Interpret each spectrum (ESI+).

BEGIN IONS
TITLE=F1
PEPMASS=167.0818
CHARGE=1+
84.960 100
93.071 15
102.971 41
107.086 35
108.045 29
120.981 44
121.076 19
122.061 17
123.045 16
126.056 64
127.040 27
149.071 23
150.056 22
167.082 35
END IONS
Composition C8H11N2O2+; not identified further. Eluted at 10.4 min.

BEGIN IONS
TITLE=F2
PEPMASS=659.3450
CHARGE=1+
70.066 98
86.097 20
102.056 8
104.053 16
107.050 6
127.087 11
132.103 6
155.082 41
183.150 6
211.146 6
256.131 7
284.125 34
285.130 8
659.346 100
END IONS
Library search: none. No formula scored well. Small ions: 155.082 C7H11N2O2+, 132.103 C6H14NO2+, 127.087 C6H11N2O+, 107.050 C7H7O+, 102.056 C4H8NO2+, 86.097 C5H12N+. Commonly read as 86.097 (leucine or isoleucine immonium), though other structures fit. Eluted at 10.4 min.

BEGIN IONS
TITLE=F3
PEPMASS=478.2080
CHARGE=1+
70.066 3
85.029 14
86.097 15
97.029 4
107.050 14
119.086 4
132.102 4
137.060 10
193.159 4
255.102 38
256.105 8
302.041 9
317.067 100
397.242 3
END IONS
Tentative composition C24H32NO9+. Eluted at 10.7 min.
Peaks: 85.029 C4H5O2+; 86.097 C5H12N+; 107.050 C7H7O+; 132.102 C6H14NO2+; 137.060 C8H9O2+; 255.102 C16H15O3+; 317.067 C16H13O7+ (C8H19NO2 lost)

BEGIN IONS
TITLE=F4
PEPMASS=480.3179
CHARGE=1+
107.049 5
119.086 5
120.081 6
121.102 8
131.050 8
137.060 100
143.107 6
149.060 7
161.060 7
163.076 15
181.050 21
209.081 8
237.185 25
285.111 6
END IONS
C23H46NO9+; most likely C23H42O9 as [M+NH4]+. No structure assigned. This scan alone may not settle the call. Eluted at 10.0 min.
Peaks: 107.049 C7H7O+; 119.086 C9H11+; 121.102 C9H13+; 131.050 C9H7O+; 137.060 C8H9O2+; 143.107 C8H15O2+; 149.060 C9H9O2+; 161.060 C10H9O2+; 163.076 C10H11O2+; 181.050 C9H9O4+

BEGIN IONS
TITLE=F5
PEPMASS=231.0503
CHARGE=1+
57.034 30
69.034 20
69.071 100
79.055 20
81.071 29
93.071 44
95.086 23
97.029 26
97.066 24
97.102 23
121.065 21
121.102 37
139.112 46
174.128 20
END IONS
Tentative composition C9H11O7+. Another ion of the same compound would help confirm this. Eluted at 10.4 min.
Peaks: 57.034 C3H5O+ (C6H6O6 lost); 69.034 C4H5O+ (C5H6O6 lost); 69.071 C5H9+ (C4H2O7 lost); 79.055 C6H7+ (C3H4O7 lost); 81.071 C6H9+ (C3H2O7 lost); 97.029 C5H5O2+ (C4H6O5 lost); 97.066 C6H9O+ (C3H2O6 lost)

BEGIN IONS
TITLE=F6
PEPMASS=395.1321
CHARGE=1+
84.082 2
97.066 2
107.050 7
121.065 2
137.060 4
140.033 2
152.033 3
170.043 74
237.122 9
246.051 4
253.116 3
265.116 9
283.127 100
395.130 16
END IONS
Composition C17H24NaO9+; not identified further. Another ion of the same compound would help confirm this. Eluted at 10.1 min.

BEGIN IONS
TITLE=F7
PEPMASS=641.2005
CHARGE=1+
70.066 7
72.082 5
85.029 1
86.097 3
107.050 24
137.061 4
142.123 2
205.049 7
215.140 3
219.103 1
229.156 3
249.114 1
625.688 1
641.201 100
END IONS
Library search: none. No formula scored well. Small ions: 142.123 C8H16NO+, 137.061 C8H9O2+, 107.050 C7H7O+, 86.097 C5H12N+, 85.029 C4H5O2+, 72.082 C4H10N+. Eluted at 10.5 min.

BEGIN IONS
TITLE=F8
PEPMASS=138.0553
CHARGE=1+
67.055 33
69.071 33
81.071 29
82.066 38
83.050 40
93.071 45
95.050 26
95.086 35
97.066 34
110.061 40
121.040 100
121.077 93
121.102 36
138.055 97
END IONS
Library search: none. No formula scored well. Neutral losses: CO to 110.061, HNCO to 95.050. Small ions: 110.061 C6H8NO+, 95.050 C6H7O+, 83.050 C5H7O+, 82.066 C5H8N+. Eluted at 10.4 min.

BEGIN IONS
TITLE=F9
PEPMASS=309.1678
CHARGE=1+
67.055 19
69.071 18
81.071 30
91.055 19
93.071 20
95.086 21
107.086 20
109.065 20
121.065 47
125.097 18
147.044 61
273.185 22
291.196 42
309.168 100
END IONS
C15H26NaO5+; most likely C15H26O5 as [M+Na]+. No structure assigned. Eluted at 10.5 min.
Peaks: 67.055 C5H7+; 69.071 C5H9+; 81.071 C6H9+; 91.055 C7H7+; 93.071 C7H9+; 95.086 C7H11+; 107.086 C8H11+; 109.065 C7H9O+; 121.065 C8H9O+ (C7H17NaO4 lost); 125.097 C8H13O+ (C7H13NaO4 lost); 147.044 C9H7O2+ (C6H19NaO3 lost); 309.168 precursor

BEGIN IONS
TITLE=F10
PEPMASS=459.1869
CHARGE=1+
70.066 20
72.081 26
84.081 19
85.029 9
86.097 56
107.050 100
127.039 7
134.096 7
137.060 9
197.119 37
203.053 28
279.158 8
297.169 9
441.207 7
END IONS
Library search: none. No formula scored well. Small ions: 127.039 C6H7O3+, 107.050 C7H7O+, 86.097 C5H12N+, 85.029 C4H5O2+, 84.081 C5H10N+, 72.081 C4H10N+, 70.066 C4H8N+. Commonly read as 86.097 (leucine or isoleucine immonium), 84.081 (lysine or pipecolate immonium), 70.066 (proline immonium), though other structures fit. Eluted at 10.4 min.

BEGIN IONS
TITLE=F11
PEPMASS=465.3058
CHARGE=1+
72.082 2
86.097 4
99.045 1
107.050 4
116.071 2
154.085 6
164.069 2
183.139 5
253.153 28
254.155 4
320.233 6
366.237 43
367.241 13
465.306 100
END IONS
C22H42N4NaO5+; most likely C22H42N4O5 as [M+Na]+. No structure assigned. Eluted at 10.5 min.

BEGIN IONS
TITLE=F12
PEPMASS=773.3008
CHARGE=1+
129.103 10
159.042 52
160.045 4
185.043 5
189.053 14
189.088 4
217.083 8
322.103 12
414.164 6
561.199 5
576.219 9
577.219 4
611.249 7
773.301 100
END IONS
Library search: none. No formula scored well. Neutral losses: C6H10O5 to 611.249. Small ions: 129.103 C6H13N2O+. Eluted at 10.2 min.

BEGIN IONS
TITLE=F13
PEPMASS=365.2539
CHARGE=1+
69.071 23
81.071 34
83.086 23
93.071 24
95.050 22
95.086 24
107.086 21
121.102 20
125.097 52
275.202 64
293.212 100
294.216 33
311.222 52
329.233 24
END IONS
C18H37O7+; most likely C18H36O7 as [M+H]+. No structure assigned. Class: Fatty Acyls. Eluted at 9.8 min.
Peaks: 69.071 C5H9+; 81.071 C6H9+; 83.086 C6H11+; 93.071 C7H9+; 95.050 C6H7O+; 95.086 C7H11+; 107.086 C8H11+; 121.102 C9H13+; 125.097 C8H13O+; 275.202 C18H27O2+ (H10O5 lost)
Structure candidates for C18H36O7 [M+H]+, most likely first: 10% 9,10,12,13,18-pentahydroxyoctadecanoic acid, O=C(O)CCCCCCCC(O)C(O)CC(O)C(O)CCCCCO; 90% not listed

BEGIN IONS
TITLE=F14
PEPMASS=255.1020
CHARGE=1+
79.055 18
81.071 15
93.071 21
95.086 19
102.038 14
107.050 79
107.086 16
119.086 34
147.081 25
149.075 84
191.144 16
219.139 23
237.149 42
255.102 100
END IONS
Composition C16H15O3+; not identified further. This scan alone may not settle the call. Eluted at 10.1 min.
Peaks: 79.055 C6H7+ (C10H8O3 lost); 81.071 C6H9+ (C10H6O3 lost); 93.071 C7H9+ (C9H6O3 lost); 107.050 C7H7O+ (C9H8O2 lost); 107.086 C8H11+ (C8H4O3 lost); 119.086 C9H11+ (C7H4O3 lost); 147.081 C10H11O+ (C6H4O2 lost); 255.102 precursor

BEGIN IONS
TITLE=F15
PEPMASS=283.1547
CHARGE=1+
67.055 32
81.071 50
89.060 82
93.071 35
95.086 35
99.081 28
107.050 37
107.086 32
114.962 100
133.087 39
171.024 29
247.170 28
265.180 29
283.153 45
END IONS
Tentative composition C15H23O5+. The call may need more than this one scan. Eluted at 10.5 min.
Peaks: 67.055 C5H7+; 81.071 C6H9+; 89.060 C4H9O2+ (C11H14O3 lost); 93.071 C7H9+ (C8H14O5 lost); 95.086 C7H11+ (C8H12O5 lost); 99.081 C6H11O+ (C9H12O4 lost); 107.050 C7H7O+ (C8H16O4 lost); 107.086 C8H11+ (C7H12O5 lost); 133.087 C6H13O3+ (C9H10O2 lost); 283.153 precursor

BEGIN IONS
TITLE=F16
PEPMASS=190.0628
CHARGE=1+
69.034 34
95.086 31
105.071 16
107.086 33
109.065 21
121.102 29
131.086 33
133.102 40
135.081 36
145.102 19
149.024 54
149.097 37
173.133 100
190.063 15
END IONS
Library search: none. No formula scored well. Small ions: 149.024 C8H5O3+, 109.065 C7H9O+, 107.086 C8H11+, 95.086 C7H11+, 69.034 C4H5O+. Commonly read as 149.024 (phthalate), though other structures fit. Eluted at 10.5 min.

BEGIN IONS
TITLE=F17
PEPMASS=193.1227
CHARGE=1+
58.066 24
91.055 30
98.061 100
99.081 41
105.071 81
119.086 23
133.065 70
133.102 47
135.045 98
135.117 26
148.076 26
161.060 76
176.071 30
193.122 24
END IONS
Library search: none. No formula scored well. Neutral losses: C2H4O2 to 133.102. Small ions: 148.076 C9H10NO+, 135.117 C10H15+, 133.102 C10H13+, 119.086 C9H11+, 105.071 C8H9+, 99.081 C6H11O+, 91.055 C7H7+. Commonly read as 91.055 (benzyl or tropylium), though other structures fit. Eluted at 10.1 min.

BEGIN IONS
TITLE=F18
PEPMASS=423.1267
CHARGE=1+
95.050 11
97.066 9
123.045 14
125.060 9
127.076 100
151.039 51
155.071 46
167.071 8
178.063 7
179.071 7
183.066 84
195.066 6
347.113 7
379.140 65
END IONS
C18H24NaO10+; most likely C18H24O10 as [M+Na]+. No structure assigned. This scan alone may not settle the call. Eluted at 10.0 min.
Peaks: 95.050 C6H7O+; 97.066 C6H9O+; 123.045 C7H7O2+; 125.060 C7H9O2+; 127.076 C7H11O2+; 151.039 C8H7O3+; 155.071 C8H11O3+; 167.071 C9H11O3+; 179.071 C10H11O3+; 183.066 C9H11O4+; 195.066 C10H11O4+; 347.113 C16H20NaO7+ (C2H4O3 lost)

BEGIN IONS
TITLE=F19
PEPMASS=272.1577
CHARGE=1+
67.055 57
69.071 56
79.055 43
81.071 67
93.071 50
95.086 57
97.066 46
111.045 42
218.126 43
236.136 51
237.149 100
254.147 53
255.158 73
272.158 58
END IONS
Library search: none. No formula scored well. Neutral losses: H2O to 254.147, 2 H2O to 236.136, 3 H2O to 218.126. Small ions: 69.071 C5H9+. Eluted at 9.9 min.

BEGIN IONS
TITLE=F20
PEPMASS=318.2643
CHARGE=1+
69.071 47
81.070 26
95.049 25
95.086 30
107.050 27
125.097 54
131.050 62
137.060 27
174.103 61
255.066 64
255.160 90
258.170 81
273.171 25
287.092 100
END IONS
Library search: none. No formula scored well. Small ions: 174.103 C10H12N3+, 107.050 C7H7O+, 95.086 C7H11+, 95.049 C6H7O+, 81.070 C6H9+, 69.071 C5H9+. Eluted at 10.7 min.

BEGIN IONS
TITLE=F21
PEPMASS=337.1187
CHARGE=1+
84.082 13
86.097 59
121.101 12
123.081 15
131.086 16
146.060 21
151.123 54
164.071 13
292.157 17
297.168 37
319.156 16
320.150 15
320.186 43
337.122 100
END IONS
Tentative composition C19H17N2O4+. This scan alone may not settle the call. Eluted at 10.6 min.

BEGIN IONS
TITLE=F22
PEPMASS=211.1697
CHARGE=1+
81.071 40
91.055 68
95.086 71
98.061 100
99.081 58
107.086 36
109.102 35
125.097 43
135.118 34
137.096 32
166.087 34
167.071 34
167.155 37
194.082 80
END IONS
C13H23O2+; most likely C13H22O2 as [M+H]+. No structure assigned. Eluted at 10.4 min.
Peaks: 81.071 C6H9+ (C7H14O2 lost); 91.055 C7H7+ (C6H16O2 lost); 95.086 C7H11+ (C6H12O2 lost); 99.081 C6H11O+ (C7H12O lost); 107.086 C8H11+ (C5H12O2 lost); 109.102 C8H13+ (C5H10O2 lost); 125.097 C8H13O+ (C5H10O lost); 135.118 C10H15+ (C3H8O2 lost); 137.096 C9H13O+ (C4H10O lost)

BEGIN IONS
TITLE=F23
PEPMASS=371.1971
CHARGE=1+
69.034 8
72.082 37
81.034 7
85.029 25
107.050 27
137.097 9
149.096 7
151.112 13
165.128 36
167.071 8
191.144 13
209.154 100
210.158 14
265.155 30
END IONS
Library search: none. Formula candidates: C21H27N2O4+, score 0.73. The first would be C21H26N2O4 as [M+H]+. If C21H27N2O4+: fragments: 265.155 C14H21N2O3+, 209.154 C13H21O2+, 191.144 C13H19O+, 167.071 C9H11O3+, 165.128 C11H17O+, 151.112 C10H15O+, 149.096 C10H13O+, 137.097 C9H13O+, 107.050 C7H7O+, 85.029 C4H5O2+, 81.034 C5H5O+, 72.082 C4H10N+, 69.034 C4H5O+. Eluted at 10.0 min.

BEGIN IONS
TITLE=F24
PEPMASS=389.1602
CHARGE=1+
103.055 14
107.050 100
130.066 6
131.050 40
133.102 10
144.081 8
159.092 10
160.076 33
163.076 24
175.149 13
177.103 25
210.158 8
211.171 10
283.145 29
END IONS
C21H25O7+; most likely C21H24O7 as [M+H]+. No structure assigned. Eluted at 10.5 min.
Peaks: 103.055 C8H7+; 107.050 C7H7O+; 131.050 C9H7O+; 133.102 C10H13+; 163.076 C10H11O2+; 175.149 C13H19+

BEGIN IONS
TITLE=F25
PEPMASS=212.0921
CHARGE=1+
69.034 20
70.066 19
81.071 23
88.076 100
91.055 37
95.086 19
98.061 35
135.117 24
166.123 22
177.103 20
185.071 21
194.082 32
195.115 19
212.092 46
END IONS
C10H14NO4+; most likely C10H13NO4 as [M+H]+. No structure assigned. Eluted at 10.6 min.
Peaks: 69.034 C4H5O+ (C6H9NO3 lost); 70.066 C4H8N+ (C6H6O4 lost); 81.071 C6H9+ (C4H5NO4 lost); 88.076 C4H10NO+ (C6H4O3 lost); 91.055 C7H7+ (C3H7NO4 lost); 95.086 C7H11+ (C3H3NO4 lost); 98.061 C5H8NO+ (C5H6O3 lost); 194.082 C10H12NO3+ (H2O lost); 212.092 precursor

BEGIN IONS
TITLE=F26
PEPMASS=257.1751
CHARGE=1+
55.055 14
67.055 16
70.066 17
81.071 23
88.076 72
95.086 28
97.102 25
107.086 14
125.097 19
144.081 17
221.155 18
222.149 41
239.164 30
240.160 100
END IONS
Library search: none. No formula scored well. Neutral losses: 2 H2O to 221.155. Small ions: 125.097 C8H13O+, 107.086 C8H11+, 97.102 C7H13+, 95.086 C7H11+, 81.071 C6H9+, 70.066 C4H8N+. Commonly read as 70.066 (proline immonium), though other structures fit. Eluted at 10.6 min.

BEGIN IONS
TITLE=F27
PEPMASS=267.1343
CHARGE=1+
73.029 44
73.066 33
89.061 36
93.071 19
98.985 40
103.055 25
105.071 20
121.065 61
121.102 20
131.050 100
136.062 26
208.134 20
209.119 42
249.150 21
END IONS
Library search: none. Formula candidates: C13H19N2O4+, score 0.39. Small ions: 136.062 C5H6N5+, 121.102 C9H13+, 121.065 C8H9O+, 105.071 C8H9+, 103.055 C8H7+, 93.071 C7H9+, 89.061 C4H9O2+, 73.066 C4H9O+, 73.029 C3H5O2+. Commonly read as 136.062 (protonated adenine), 89.061 (polyethylene glycol unit), though other structures fit. Eluted at 10.7 min.

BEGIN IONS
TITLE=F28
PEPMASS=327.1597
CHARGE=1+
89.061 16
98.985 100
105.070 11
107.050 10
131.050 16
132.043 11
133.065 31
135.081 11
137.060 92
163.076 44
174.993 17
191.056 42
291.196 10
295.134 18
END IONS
Composition C20H23O4+; not identified further. Eluted at 10.1 min.
Peaks: 105.070 C8H9+; 107.050 C7H7O+; 131.050 C9H7O+ (C11H16O3 lost); 133.065 C9H9O+ (C11H14O3 lost); 135.081 C9H11O+ (C11H12O3 lost); 137.060 C8H9O2+ (C12H14O2 lost); 163.076 C10H11O2+ (C10H12O2 lost); 295.134 C19H19O3+ (CH4O lost)
Structure candidates for C20H26O6 [M+H-2H2O]+, most likely first: 30% Secoisolariciresinol, COc1cc(CC(CO)C(CO)Cc2ccc(O)c(OC)c2)ccc1O; 70% not listed

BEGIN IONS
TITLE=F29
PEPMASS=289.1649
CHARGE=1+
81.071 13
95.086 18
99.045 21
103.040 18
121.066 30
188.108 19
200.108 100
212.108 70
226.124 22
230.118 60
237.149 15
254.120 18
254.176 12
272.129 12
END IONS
Tentative composition C14H25O6+. Another ion of the same compound would help confirm this. Much of the strong signal is not assigned to this ion. Eluted at 9.9 min.

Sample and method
Source: Cyrtopodium glutiniferum
Mass spectrometer: Q Exactive Plus
Preparation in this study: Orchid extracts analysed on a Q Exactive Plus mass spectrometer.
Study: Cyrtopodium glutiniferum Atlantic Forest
